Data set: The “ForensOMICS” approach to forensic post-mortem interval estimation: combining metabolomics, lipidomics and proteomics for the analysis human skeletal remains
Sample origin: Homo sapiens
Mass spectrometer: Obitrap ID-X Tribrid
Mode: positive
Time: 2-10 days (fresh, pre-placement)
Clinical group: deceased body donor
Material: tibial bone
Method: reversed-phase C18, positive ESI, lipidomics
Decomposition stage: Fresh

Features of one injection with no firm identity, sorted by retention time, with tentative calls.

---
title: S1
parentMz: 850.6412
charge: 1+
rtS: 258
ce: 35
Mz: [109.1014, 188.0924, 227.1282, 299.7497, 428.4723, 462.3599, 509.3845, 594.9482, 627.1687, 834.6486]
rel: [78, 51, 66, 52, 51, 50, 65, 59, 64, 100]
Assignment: Low-mass fragments fit 109.1014 C8H13+.

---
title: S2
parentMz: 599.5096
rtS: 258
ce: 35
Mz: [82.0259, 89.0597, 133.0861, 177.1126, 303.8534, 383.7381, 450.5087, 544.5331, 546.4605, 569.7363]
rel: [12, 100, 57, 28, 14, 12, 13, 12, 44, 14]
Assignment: Low-mass fragments fit 89.0597 C4H9O2+. Possible markers: 89.0597 (polyethylene glycol unit). The spectrum may be mixed.

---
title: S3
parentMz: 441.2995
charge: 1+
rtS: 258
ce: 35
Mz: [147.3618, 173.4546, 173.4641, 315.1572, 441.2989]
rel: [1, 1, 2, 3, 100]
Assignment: Ion formula C26H42NaO4+; adduct and structure open. A better scan would help confirm this.

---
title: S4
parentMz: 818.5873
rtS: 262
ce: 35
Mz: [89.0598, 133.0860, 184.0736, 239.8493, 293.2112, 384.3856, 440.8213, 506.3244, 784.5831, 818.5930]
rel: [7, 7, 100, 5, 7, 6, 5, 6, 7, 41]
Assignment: Low-mass fragments fit 89.0598 C4H9O2+.

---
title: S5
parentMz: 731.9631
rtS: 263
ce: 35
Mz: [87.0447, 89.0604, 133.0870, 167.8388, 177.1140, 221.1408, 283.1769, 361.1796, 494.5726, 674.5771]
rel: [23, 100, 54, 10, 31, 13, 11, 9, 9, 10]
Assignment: Low-mass fragments fit 89.0604 C4H9O2+, 87.0447 C4H7O2+. Possible markers: 89.0604 (polyethylene glycol unit). The spectrum may be mixed.

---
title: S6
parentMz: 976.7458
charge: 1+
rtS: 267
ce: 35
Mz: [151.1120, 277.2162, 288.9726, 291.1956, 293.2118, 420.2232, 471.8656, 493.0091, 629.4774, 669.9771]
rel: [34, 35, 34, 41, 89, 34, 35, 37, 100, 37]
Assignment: Low-mass fragments fit 151.1120 C10H15O+.

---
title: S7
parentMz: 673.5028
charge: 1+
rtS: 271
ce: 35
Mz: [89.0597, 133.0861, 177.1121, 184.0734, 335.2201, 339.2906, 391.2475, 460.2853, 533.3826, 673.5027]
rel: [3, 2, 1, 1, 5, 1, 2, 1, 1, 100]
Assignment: Ion formula probably C39H70NaO7+.
Peaks: 184.0734 C9H12O4+•; 335.2201 C18H32NaO4+; 339.2906 C21H39O3+; 391.2475 C23H35O5+; 673.5027 C39H70NaO7+ (precursor)

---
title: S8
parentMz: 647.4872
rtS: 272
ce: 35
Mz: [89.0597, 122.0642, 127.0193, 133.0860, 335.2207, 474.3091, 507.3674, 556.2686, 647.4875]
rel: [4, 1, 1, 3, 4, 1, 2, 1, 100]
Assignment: Ion C37H68NaO7+, likely [M+Na]+ of C37H68O7; structure open. Class: Glycerolipids. A better scan would help confirm this. Estimated probability 0.75.

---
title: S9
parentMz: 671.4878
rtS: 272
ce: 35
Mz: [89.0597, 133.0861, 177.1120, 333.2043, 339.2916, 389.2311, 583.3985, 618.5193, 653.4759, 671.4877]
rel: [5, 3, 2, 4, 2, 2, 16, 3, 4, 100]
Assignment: Low-mass fragments fit 89.0597 C4H9O2+. Possible markers: 89.0597 (polyethylene glycol unit). The spectrum may be mixed.

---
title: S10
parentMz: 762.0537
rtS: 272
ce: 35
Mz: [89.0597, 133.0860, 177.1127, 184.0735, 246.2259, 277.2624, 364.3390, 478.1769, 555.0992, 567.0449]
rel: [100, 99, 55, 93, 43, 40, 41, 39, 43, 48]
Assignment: Low-mass fragments fit 89.0597 C4H9O2+. Possible markers: 89.0597 (polyethylene glycol unit). The spectrum may be mixed.

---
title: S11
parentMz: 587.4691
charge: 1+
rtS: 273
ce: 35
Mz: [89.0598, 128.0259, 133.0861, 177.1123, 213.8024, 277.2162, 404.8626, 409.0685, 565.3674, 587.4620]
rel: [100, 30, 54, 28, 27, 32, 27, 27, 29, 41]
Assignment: Ion formula probably C37H63O5+. A better scan would help confirm this. Estimated probability 0.70. The spectrum may be mixed.
Peaks: 277.2162 C18H29O2+; 587.4620 C37H63O5+ (precursor)

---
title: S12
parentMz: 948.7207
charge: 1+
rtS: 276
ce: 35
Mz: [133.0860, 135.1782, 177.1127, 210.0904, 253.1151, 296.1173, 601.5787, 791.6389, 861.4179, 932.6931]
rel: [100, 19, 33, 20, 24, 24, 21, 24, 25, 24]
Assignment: Ion formula probably C48H102NO16+. A better scan would help confirm this. Estimated probability 0.90.
Peaks: 177.1127 C8H17O4+; 601.5787 C37H77O5+

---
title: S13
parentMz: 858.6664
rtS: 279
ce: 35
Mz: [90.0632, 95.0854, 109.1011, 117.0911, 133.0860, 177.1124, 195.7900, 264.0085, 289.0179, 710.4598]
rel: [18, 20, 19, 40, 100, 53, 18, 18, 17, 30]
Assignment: Low-mass fragments fit 117.0911 C6H13O2+, 109.1011 C8H13+, 95.0854 C7H11+. The spectrum may be mixed.

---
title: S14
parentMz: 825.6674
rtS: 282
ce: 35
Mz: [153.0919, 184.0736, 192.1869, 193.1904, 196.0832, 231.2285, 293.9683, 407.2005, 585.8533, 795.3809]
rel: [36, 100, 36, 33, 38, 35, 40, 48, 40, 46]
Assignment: No annotation. The spectrum may be mixed.

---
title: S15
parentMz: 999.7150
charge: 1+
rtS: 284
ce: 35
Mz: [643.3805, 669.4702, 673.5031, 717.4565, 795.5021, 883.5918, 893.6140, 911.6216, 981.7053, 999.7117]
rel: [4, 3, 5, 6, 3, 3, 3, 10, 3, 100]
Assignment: Mass differences fit H2O to 981.7053.

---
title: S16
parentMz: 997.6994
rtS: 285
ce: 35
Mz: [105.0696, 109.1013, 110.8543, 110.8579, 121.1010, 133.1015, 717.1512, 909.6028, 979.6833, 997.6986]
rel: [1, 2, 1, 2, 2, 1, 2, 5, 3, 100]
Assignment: Low-mass fragments fit 121.1010 C9H13+, 109.1013 C8H13+, 105.0696 C8H9+. The spectrum may be mixed.

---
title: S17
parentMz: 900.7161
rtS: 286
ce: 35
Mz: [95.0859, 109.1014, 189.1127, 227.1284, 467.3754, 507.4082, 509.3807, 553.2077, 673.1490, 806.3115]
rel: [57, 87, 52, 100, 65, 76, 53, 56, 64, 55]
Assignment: Low-mass fragments fit 109.1014 C8H13+, 95.0859 C7H11+.

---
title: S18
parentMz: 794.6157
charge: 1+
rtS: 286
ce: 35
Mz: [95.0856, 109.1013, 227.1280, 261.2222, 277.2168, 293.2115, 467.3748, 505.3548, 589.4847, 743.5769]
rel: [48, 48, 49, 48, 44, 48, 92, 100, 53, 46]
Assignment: Ion formula probably C46H84NO9+. Another ion of the same compound would help confirm this. Estimated probability 0.80.
Peaks: 95.0856 C7H11+; 109.1013 C8H13+; 227.1280 C12H19O4+; 261.2222 C18H29O+; 277.2168 C18H29O2+; 293.2115 C18H29O3+; 467.3748 C28H51O5+; 505.3548 C30H49O6+; 589.4847 C37H65O5+

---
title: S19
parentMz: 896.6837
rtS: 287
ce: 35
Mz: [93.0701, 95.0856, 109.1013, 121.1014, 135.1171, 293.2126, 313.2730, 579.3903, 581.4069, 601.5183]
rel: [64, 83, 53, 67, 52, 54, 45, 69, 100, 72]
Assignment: Low-mass fragments fit 135.1171 C10H15+, 121.1014 C9H13+, 109.1013 C8H13+, 95.0856 C7H11+, 93.0701 C7H9+.

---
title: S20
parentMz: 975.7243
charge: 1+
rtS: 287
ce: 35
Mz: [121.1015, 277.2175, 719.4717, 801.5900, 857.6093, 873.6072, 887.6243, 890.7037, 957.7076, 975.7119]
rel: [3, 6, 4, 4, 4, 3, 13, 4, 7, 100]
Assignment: Low-mass fragments fit 121.1015 C9H13+.

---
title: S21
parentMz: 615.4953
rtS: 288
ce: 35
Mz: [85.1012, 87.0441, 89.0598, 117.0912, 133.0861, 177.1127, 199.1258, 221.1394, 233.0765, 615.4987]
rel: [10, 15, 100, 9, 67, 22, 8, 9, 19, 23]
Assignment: Low-mass fragments fit 117.0912 C6H13O2+, 89.0598 C4H9O2+, 87.0441 C4H7O2+, 85.1012 C6H13+. Possible markers: 89.0598 (polyethylene glycol unit). Ranked ion formulas (unconfirmed): C34H67N2O7+ 0.48. The spectrum may be mixed.

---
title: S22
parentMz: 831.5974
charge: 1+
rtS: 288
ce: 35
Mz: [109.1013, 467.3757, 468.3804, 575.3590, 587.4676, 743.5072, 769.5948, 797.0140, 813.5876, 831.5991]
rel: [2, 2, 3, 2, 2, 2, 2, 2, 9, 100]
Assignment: Mass differences fit H2O to 813.5876. Low-mass fragments fit 109.1013 C8H13+.

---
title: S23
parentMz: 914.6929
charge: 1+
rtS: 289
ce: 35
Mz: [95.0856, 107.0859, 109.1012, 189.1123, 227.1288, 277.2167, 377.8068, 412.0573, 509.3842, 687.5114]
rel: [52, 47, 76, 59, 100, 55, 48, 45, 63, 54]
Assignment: Low-mass fragments fit 109.1012 C8H13+, 107.0859 C8H11+, 95.0856 C7H11+.

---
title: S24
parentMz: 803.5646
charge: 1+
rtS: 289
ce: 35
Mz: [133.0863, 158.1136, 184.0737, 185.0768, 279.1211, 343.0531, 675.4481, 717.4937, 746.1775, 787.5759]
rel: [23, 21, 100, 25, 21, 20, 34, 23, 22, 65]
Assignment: Not annotated.

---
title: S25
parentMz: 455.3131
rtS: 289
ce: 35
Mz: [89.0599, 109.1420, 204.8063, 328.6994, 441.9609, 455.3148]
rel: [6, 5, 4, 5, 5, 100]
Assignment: Ion formula probably C27H44NaO4+. Another ion of the same compound would help confirm this.

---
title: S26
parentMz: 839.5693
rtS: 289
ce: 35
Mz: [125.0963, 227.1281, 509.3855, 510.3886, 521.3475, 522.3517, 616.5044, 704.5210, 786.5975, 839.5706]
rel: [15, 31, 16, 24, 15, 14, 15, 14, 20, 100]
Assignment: Low-mass fragments fit 125.0963 C8H13O+. The spectrum may be mixed.

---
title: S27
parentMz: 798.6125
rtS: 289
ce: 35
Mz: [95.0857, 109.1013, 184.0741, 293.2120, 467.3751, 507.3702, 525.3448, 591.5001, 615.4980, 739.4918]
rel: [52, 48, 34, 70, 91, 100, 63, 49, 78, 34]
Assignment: Low-mass fragments fit 109.1013 C8H13+, 95.0857 C7H11+.

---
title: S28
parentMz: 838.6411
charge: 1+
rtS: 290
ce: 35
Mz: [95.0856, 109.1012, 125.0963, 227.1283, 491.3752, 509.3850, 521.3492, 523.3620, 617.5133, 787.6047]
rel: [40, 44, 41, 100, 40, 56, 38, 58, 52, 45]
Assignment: Low-mass fragments fit 125.0963 C8H13O+, 109.1012 C8H13+, 95.0856 C7H11+.

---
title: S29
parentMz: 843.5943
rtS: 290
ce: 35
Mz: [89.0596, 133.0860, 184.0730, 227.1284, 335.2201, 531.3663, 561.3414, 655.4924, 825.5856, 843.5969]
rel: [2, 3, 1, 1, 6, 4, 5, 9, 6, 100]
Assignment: Low-mass fragments fit 89.0596 C4H9O2+. Possible markers: 89.0596 (polyethylene glycol unit).

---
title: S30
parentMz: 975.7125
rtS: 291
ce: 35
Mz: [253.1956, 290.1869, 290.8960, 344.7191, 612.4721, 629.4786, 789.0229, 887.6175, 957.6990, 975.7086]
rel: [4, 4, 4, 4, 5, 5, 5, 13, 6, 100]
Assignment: Mass differences fit H2O to 957.6990.

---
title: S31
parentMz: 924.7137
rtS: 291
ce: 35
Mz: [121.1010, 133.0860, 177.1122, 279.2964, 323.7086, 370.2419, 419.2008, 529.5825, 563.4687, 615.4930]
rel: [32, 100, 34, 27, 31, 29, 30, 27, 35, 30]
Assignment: Low-mass fragments fit 121.1010 C9H13+. The spectrum may be mixed.

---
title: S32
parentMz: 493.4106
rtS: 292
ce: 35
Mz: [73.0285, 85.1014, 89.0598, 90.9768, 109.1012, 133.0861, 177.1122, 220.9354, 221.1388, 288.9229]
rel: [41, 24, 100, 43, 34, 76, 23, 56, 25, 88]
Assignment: Low-mass fragments fit 109.1012 C8H13+, 89.0598 C4H9O2+, 85.1014 C6H13+, 73.0285 C3H5O2+. Possible markers: 89.0598 (polyethylene glycol unit).

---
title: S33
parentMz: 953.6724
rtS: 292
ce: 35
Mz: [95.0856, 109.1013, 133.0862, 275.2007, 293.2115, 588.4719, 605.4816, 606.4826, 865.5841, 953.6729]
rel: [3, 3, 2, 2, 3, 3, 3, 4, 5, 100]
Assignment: Low-mass fragments fit 109.1013 C8H13+, 95.0856 C7H11+.

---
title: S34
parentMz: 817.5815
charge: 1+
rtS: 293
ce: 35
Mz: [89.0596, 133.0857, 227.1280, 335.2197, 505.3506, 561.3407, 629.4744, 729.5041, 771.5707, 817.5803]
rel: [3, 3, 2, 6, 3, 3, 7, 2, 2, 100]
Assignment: Ion C46H82NaO10+, likely [M+Na]+ of C46H82O10; structure open. Another ion of the same compound would help confirm this. Estimated probability 0.77.
Peaks: 227.1280 C12H19O4+; 335.2197 C18H32NaO4+; 505.3506 C28H50NaO6+; 561.3407 C30H50NaO8+; 629.4744 C37H66NaO6+; 817.5803 C46H82NaO10+ (precursor)
